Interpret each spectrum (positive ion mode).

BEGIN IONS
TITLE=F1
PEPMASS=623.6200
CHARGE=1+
59.0609 999 C2H7N2+
64.9779 55
90.9768 126
158.9645 96
162.9981 33
216.9225 40
226.9512 129
387.2892 25
391.7281 26
END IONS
Tentative composition C38H79N4O2+. Another ion of the same compound would help confirm this. Retention 7.5 min.

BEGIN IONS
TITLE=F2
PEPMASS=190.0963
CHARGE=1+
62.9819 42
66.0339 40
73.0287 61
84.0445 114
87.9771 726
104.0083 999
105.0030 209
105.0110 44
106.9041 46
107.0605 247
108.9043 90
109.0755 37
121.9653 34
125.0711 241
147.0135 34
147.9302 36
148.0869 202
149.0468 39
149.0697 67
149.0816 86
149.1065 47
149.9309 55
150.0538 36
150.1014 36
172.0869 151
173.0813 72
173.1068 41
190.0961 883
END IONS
Tentative composition C10H12N3O+. The call may need more than this one scan. Retention 7.6 min.

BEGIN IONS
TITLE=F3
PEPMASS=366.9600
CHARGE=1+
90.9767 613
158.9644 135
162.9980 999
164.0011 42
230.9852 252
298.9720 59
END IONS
Reads as inorganic or metal-containing ion. Retention 7.5 min.

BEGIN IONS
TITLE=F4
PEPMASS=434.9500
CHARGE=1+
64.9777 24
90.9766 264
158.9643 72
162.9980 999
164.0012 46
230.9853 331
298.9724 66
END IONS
Reads as inorganic or metal-containing ion. Retention 7.6 min.

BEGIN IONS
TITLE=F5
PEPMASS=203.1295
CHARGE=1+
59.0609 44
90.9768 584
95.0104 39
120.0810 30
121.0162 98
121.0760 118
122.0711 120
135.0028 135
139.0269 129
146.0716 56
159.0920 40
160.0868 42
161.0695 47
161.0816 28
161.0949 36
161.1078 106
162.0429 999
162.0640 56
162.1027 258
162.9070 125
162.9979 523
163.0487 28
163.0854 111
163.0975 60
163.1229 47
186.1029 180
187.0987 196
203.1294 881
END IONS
Tentative composition C11H15N4+. A better scan would help confirm this. Retention 7.5 min.

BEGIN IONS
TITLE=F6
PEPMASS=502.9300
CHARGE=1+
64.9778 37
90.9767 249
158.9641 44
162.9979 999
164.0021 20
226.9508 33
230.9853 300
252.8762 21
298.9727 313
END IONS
Reads as inorganic or metal-containing ion. Retention 7.6 min.

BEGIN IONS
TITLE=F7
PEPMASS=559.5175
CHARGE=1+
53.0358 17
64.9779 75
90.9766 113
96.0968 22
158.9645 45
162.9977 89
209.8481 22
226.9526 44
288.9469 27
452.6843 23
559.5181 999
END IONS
Reads as inorganic or metal-containing ion. Retention 7.5 min.

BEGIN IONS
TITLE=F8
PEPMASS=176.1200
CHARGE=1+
59.0497 21
83.0603 12 C4H7N2+ (C6H7N lost)
90.9765 55
94.0652 17 C6H8N+ (C4H6N2 lost)
95.0604 40 C5H7N2+ (C5H7N lost)
107.0606 15 C6H7N2+ (C4H7N lost)
107.9669 188
118.0051 13
133.0762 32 C8H9N2+ (C2H5N lost)
134.0712 99 C7H8N3+ (C3H6 lost)
135.0027 18
135.0320 74
135.0550 43
135.0658 19
135.0918 96 C8H11N2+ (C2H3N lost)
136.0761 31
136.0869 151 C7H10N3+ (C3H4 lost)
136.0991 58 C8H12N2+•
136.1110 12 C9H14N+ (CN2 lost)
137.0946 57 C7H11N3+•
148.0869 42 C8H10N3+ (C2H4 lost)
149.1074 33 C9H13N2+ (HCN lost)
154.0975 34
158.0719 83
159.0664 53
159.0919 58 C10H11N2+ (NH3 lost)
160.0865 14 C9H10N3+ (CH4 lost)
176.1182 999 C10H14N3+ precursor
END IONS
Tentative composition C10H14N3+. Retention 7.6 min.

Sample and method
Acquired on: Q Exactive
Study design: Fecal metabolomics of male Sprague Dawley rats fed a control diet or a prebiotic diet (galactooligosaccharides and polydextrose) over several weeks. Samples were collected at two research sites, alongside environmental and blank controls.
Run type: medium control
Material: water
Dataset: ONR RatStudy
Tags: Sleep Deprivation
MassIVE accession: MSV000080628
